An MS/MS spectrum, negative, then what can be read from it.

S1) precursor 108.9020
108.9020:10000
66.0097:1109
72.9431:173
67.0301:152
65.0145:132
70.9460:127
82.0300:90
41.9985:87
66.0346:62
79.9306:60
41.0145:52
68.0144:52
No confident match or formula. It comes off at 1.5 min. Collision energy 30.

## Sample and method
Mass spectrometer: Thermo Orbitrap Exploris 120
Study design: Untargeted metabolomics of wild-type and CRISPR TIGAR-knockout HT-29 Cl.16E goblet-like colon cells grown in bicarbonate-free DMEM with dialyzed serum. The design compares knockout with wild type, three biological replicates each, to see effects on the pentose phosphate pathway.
Sample metadata: run type: pooled QC; material: Tumor cells; chromatography: HILIC; ACQUITY UPLC BEH Amide (150 x 2.1 mm, 1.7 μm)
Dataset: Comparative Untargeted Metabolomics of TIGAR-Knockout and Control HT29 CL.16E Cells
